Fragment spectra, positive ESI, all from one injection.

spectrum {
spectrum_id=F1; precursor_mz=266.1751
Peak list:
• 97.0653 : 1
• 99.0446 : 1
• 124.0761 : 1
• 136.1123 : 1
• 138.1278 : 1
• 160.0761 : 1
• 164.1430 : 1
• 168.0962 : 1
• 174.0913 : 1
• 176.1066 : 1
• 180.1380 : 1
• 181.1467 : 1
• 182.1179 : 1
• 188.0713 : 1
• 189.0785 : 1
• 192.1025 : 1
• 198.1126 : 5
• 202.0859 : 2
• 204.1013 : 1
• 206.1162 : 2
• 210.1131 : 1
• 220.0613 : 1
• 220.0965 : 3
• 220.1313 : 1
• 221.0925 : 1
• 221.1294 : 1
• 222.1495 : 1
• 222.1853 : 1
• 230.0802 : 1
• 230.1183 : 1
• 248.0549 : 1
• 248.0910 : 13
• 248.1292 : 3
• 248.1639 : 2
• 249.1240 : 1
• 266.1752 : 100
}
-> Ion formula C15H24NO3+; adduct and structure open. RT 1.7 min.

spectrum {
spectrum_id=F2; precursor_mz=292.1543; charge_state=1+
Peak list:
• 95.0497 : 1 C6H7O+ loss of C10H15NO3
• 96.0813 : 3 C6H10N+ loss of C10H12O4
• 111.0444 : 1 C6H7O2+ loss of C10H15NO2
• 119.0860 : 1 C9H11+ loss of C7H11NO4
• 139.0391 : 1 C7H7O3+ loss of C9H15NO
• 164.0933 : 1
• 165.0549 : 1 C9H9O3+ loss of C7H13NO
• 167.0699 : 1 C9H11O3+ loss of C7H11NO
• 192.1024 : 1 C11H14NO2+ loss of C5H8O2
• 193.0494 : 1 C10H9O4+ loss of C6H13N
• 193.0858 : 1 C11H13O3+ loss of C5H9NO
• 211.0600 : 2
• 211.0965 : 1 C11H15O4+ loss of C5H7N
• 220.1180 : 1
• 221.0815 : 1 C12H13O4+ loss of C4H9N
• 228.1021 : 1 C14H14NO2+ loss of C2H8O2
• 228.1384 : 1 C15H18NO+ loss of CH2O2 + H2O
• 228.1600 : 1
• 229.0707 : 1
• 230.1548 : 1 C15H20NO+ loss of CH2O3
• 232.1334 : 1 C14H18NO2+ loss of C2H4O2
• 239.0560 : 1
• 239.0910 : 1
• 246.1126 : 1 C14H16NO3+ loss of C2H6O
• 246.1494 : 2 C15H20NO2+ loss of CH2O2
• 248.1655 : 1 C15H22NO2+ loss of CO2
• 250.1483 : 1
• 256.1338 : 1 C16H18NO2+ loss of 2 H2O
• 257.0674 : 2
• 257.1017 : 1
• 274.0724 : 1
• 274.1100 : 2
• 274.1441 : 11 C16H20NO3+ loss of H2O
• 275.1068 : 1
• 275.1404 : 1
• 292.1547 : 100 precursor
}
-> Ion C16H22NO4+, likely [M+H]+ of C16H21NO4; structure open. Estimated probability 0.87. RT 1.8 min.
Candidates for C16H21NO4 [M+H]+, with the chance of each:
  10% O=C1CC2CC3C(=O)C4(O)N5CCCC13C4(C2)C(O)CC5
  90% something else

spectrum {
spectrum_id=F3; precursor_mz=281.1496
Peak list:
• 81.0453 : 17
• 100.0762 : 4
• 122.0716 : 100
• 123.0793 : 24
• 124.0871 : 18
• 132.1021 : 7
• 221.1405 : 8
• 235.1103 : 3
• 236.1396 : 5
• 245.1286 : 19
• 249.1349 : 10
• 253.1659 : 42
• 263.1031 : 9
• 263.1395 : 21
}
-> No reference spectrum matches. No formula scored well. Mass differences fit H2O to 263.1395, 2 H2O to 245.1286. Small ions: 132.1021 C6H14NO2+, 124.0871 C6H10N3+, 122.0716 C6H8N3+, 81.0453 C4H5N2+. RT 1.7 min.

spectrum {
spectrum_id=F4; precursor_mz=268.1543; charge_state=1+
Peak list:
• 108.0812 : 2 C7H10N+ loss of C7H12O4
• 122.0714 : 2
• 123.0746 : 1
• 136.0759 : 3 C8H10NO+ loss of C6H12O3
• 152.0706 : 1
• 164.0706 : 30 C9H10NO2+ loss of C5H12O2
• 178.0863 : 1
• 194.1177 : 2 C11H16NO2+ loss of C3H6O2
• 204.1014 : 2
• 208.1324 : 3
• 209.0918 : 1
• 222.0753 : 1
• 222.1106 : 1
• 222.1484 : 2
• 223.1081 : 1
• 232.0606 : 1
• 232.0963 : 2
• 238.1378 : 1
• 240.1552 : 1
• 250.0709 : 3
• 250.1072 : 7
• 250.1438 : 3 C14H20NO3+ loss of H2O
• 268.1540 : 100 precursor
}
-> Ion C14H22NO4+, likely [M+H]+ of C14H21NO4; structure open. Estimated probability 0.84. RT 1.6 min.

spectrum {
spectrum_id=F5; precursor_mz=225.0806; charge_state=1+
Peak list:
• 81.0454 : 4 C4H5N2+ loss of C5H8N2OS
• 105.0702 : 3
• 113.0171 : 4 C4H5N2S+ loss of C5H8N2O
• 122.0716 : 30 C6H8N3+ loss of C3H5NOS
• 123.0809 : 3
• 133.0760 : 3
• 137.0601 : 3
• 139.0327 : 5 C6H7N2S+ loss of C3H6N2O
• 154.0434 : 62 C6H8N3S+ loss of C3H5NO
• 156.0587 : 4 C6H10N3S+ loss of C3H3NO
• 161.0598 : 3
• 163.0980 : 6 C8H11N4+ loss of CH2OS
• 165.0663 : 3
• 179.0681 : 5
• 179.0836 : 3
• 180.1013 : 3
• 184.0540 : 13 C7H10N3OS+ loss of C2H3N
• 189.1013 : 3
• 197.0857 : 84 C8H13N4S+ loss of CO
• 207.0771 : 5
• 207.1132 : 12
• 208.0972 : 3
• 225.0807 : 100 precursor
}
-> Ion C9H13N4OS+, likely [M+H]+ of C9H12N4OS; structure open. Estimated probability 0.85. RT 1.7 min.

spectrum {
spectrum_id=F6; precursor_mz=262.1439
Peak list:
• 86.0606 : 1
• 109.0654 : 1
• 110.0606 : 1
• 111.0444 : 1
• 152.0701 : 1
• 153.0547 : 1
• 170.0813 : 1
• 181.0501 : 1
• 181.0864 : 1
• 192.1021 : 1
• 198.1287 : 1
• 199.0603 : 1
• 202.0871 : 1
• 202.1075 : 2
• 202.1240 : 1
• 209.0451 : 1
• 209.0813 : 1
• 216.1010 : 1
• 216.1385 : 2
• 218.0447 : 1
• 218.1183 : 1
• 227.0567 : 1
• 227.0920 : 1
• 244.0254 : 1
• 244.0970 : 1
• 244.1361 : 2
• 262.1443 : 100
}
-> Ion C15H20NO3+, likely [M+H]+ of C15H19NO3; structure open. RT 1.7 min.

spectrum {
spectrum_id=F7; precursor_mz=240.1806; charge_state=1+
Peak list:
• 89.0603 : 46 C4H9O2+ loss of C6H17NO3
• 103.0394 : 7 C4H7O3+ loss of C6H19NO2
• 107.0707 : 5 C4H11O3+ from *OCCOCCO
• 133.0861 : 29
• 151.0965 : 5 C6H15O4+ from *OCCOCCOCCO
• 177.1122 : 6 C8H17O4+ loss of C2H9NO
• 195.1228 : 100 C8H19O5+ loss of C2H7N
}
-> [M+NH4]+ of C10H22O5, probably 3,6,9,12-Tetraoxatetradecan-1-ol, CCOCCOCCOCCOCCO. Estimated probability 0.73. RT 1.8 min.
Candidates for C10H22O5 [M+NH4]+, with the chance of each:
  73% 3,6,9,12-Tetraoxatetradecan-1-ol, CCOCCOCCOCCOCCO
  27% something else

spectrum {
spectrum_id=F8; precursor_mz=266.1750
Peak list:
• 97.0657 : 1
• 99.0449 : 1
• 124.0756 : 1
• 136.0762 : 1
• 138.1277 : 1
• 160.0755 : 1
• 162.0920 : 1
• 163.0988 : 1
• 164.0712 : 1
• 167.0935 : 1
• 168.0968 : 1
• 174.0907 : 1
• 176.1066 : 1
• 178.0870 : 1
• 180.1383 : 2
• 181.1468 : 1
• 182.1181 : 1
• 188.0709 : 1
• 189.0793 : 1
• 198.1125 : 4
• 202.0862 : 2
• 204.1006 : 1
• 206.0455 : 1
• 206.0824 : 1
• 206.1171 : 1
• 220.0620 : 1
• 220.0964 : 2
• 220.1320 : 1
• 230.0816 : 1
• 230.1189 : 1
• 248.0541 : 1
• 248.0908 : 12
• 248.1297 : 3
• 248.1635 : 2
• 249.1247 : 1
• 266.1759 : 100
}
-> Ion formula C15H24NO3+; adduct and structure open. RT 1.6 min.

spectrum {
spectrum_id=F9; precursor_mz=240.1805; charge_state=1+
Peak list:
• 89.0602 : 45 C4H9O2+ loss of C6H17NO3
• 103.0394 : 9 C4H7O3+ loss of C6H19NO2
• 107.0707 : 5 C4H11O3+ from *OCCOCCO
• 133.0861 : 29
• 151.0965 : 5 C6H15O4+ from *OCCOCCOCCO
• 177.1122 : 7 C8H17O4+ loss of C2H9NO
• 195.1228 : 100 C8H19O5+ loss of C2H7N
}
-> [M+NH4]+ of C10H22O5, probably 3,6,9,12-Tetraoxatetradecan-1-ol, CCOCCOCCOCCOCCO. Estimated probability 0.73. RT 1.7 min.
Candidates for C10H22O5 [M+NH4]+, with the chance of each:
  73% 3,6,9,12-Tetraoxatetradecan-1-ol, CCOCCOCCOCCOCCO
  27% something else

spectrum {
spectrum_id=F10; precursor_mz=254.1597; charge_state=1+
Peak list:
• 77.0604 : 8 C3H9O2+ loss of C7H15NO4
• 87.0447 : 45 C4H7O2+ loss of C6H17NO4
• 89.0604 : 11 C4H9O2+ loss of C6H15NO4
• 93.0705 : 5 C7H9+ loss of C3H15NO6
• 101.0602 : 7 C5H9O2+ loss of C5H15NO4
• 103.0394 : 31 C4H7O3+ loss of C6H17NO3
• 103.0756 : 8 C5H11O2+ loss of C5H13NO4
• 107.0705 : 7 C4H11O3+ loss of C6H13NO3
• 124.0758 : 5
• 148.0754 : 6
• 162.0916 : 7
• 163.0967 : 86 C7H15O4+ loss of C3H9NO2
• 164.0702 : 8
• 164.1071 : 8 C10H14NO+ loss of H10O5
• 166.0864 : 6 C9H12NO2+ loss of CH12O4
• 168.1383 : 11
• 176.0709 : 5
• 180.0655 : 6
• 190.0499 : 8
• 190.0861 : 15
• 190.1229 : 6
• 191.0915 : 27 C8H15O5+ loss of C2H9NO
• 194.1178 : 10
• 194.1542 : 6
• 208.0601 : 13
• 208.0952 : 14
• 208.1339 : 6
• 209.1023 : 100 C8H17O6+ loss of C2H7N
• 218.0458 : 6
• 218.0814 : 12
• 218.1183 : 7
• 236.0557 : 26
• 236.0912 : 50
• 236.1280 : 21
• 236.1641 : 34
• 237.1239 : 7
}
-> Ion C10H24NO6+, likely [M+NH4]+ of C10H20O6; structure open. Estimated probability 0.78. RT 1.6 min.

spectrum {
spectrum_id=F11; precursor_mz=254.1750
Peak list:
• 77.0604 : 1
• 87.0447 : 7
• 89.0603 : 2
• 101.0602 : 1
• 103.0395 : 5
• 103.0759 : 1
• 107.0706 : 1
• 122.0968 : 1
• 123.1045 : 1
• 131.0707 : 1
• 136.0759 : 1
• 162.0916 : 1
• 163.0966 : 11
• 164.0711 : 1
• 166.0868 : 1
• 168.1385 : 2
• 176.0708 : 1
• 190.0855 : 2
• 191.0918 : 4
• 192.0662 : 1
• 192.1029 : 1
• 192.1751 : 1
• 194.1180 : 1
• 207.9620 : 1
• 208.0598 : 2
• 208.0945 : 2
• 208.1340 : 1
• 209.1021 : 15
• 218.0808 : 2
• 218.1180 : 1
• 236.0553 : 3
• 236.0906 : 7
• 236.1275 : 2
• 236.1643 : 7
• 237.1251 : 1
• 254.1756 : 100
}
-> Best ion formula, uncertain: C14H24NO3+. This scan alone may not settle the call. RT 1.8 min.

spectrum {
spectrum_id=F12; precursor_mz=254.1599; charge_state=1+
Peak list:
• 87.0446 : 48 C4H7O2+ loss of C6H17NO4
• 89.0603 : 14 C4H9O2+ loss of C6H15NO4
• 98.0605 : 6
• 103.0394 : 30 C4H7O3+ loss of C6H17NO3
• 103.0756 : 9 C5H11O2+ loss of C5H13NO4
• 107.0706 : 7 C4H11O3+ loss of C6H13NO3
• 111.0444 : 6 C6H7O2+ loss of C4H17NO4
• 124.0759 : 6
• 131.0704 : 6 C6H11O3+ loss of C4H13NO3
• 136.0759 : 5
• 162.0918 : 6
• 163.0966 : 84 C7H15O4+ loss of C3H9NO2
• 164.0709 : 7
• 164.1069 : 7 C10H14NO+ loss of H10O5
• 166.0863 : 7 C9H12NO2+ loss of CH12O4
• 168.1387 : 16
• 176.0713 : 7
• 180.0652 : 6
• 190.0504 : 7
• 190.0858 : 11
• 191.0916 : 32 C8H15O5+ loss of C2H9NO
• 192.1023 : 6
• 192.1756 : 6
• 194.0813 : 6
• 194.1170 : 9
• 207.9628 : 6
• 208.0599 : 17
• 208.0947 : 18
• 208.1339 : 8
• 208.1700 : 6
• 209.1022 : 100 C8H17O6+ loss of C2H7N
• 218.0805 : 11
• 236.0551 : 30
• 236.0907 : 51
• 236.1266 : 17
• 236.1644 : 44
}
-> Ion C10H24NO6+, likely [M+NH4]+ of C10H20O6; structure open. Estimated probability 0.78. RT 1.7 min.

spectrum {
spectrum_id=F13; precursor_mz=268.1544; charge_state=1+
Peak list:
• 91.0547 : 1
• 108.0815 : 1 C7H10N+ loss of C7H12O4
• 122.0716 : 1
• 123.0742 : 1
• 136.0758 : 3 C8H10NO+ loss of C6H12O3
• 152.0710 : 1 C8H10NO2+ loss of C6H12O2
• 164.0707 : 25 C9H10NO2+ loss of C5H12O2
• 176.1069 : 1 C11H14NO+ loss of C3H8O3
• 178.0857 : 1
• 194.0805 : 1
• 194.1176 : 2 C11H16NO2+ loss of C3H6O2
• 204.0649 : 1
• 204.1017 : 2 C12H14NO2+ loss of C2H8O2
• 206.0806 : 1
• 206.1178 : 1
• 208.1328 : 3
• 209.0925 : 1
• 210.1430 : 1
• 222.0755 : 2
• 222.1109 : 1
• 222.1485 : 2
• 232.0607 : 1
• 232.0958 : 2
• 238.1371 : 1
• 240.1549 : 1
• 250.0712 : 4
• 250.1075 : 8
• 250.1437 : 3 C14H20NO3+ loss of H2O
• 250.1796 : 1
• 251.1040 : 1
• 268.1542 : 100 precursor
}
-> Ion C14H22NO4+, likely [M+H]+ of C14H21NO4; structure open. Estimated probability 0.84. RT 1.7 min.

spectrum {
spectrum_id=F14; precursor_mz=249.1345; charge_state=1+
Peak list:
• 81.0453 : 14 C4H5N2+ loss of C8H12N2O2
• 100.0761 : 4 C5H10NO+ loss of C7H7N3O
• 122.0714 : 29 C6H8N3+ loss of C6H9NO2
• 123.0792 : 25
• 124.0870 : 10 C6H10N3+ loss of C6H7NO2
• 163.0865 : 1
• 164.1055 : 3
• 176.1182 : 2
• 178.0973 : 2 C9H12N3O+ loss of C3H5NO
• 186.1025 : 1
• 204.1131 : 12 C11H14N3O+ loss of CH3NO
• 221.1396 : 43
• 231.1246 : 2 C12H15N4O+ loss of H2O
• 249.1345 : 100 precursor
}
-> Ion C12H17N4O2+, likely [M+H]+ of C12H16N4O2; structure open. Estimated probability 0.85. RT 1.6 min.
Candidates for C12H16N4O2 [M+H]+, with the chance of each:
  13% CC(=CC=CO)N(C=O)Cc1cnc(C)nc1N (in silico)
  87% something else

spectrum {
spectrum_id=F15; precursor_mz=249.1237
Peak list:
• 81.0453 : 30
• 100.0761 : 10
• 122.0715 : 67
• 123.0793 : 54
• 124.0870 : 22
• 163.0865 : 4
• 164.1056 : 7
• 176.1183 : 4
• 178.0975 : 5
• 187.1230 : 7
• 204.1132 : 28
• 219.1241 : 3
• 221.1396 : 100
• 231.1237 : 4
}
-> Ion formula C13H17N2O3+; adduct and structure open. This scan alone may not settle the call. RT 1.7 min.

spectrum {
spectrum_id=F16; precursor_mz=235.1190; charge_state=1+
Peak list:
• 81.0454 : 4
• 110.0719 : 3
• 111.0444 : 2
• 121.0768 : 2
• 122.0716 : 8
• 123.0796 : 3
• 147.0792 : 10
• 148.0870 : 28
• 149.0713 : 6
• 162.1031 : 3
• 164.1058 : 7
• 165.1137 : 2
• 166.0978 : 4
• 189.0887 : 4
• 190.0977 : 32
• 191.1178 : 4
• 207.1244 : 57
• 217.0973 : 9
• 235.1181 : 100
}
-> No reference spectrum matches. Formula candidates: C11H15N4O2+ 0.85. If C11H15N4O2+: assigned ions: 207.1244 C10H15N4O+, 190.0977 C10H12N3O+, 166.0978 C8H12N3O+, 162.1031 C9H12N3+, 149.0713 C8H9N2O+, 148.0870 C8H10N3+, 122.0716 C6H8N3+, 110.0719 C5H8N3+, 81.0454 C4H5N2+. Mass differences fit CO to 207.1244, CH3NO to 190.0977. RT 1.7 min.

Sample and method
Study organism: Bacillariophyta
MS platform: Q Exactive
Preparation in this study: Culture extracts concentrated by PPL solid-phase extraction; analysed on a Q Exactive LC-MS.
Extract: PPL solid-phase extraction
Data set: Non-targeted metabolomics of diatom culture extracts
Tags: Diatom, Exometabolome, Environmental Metabolomics
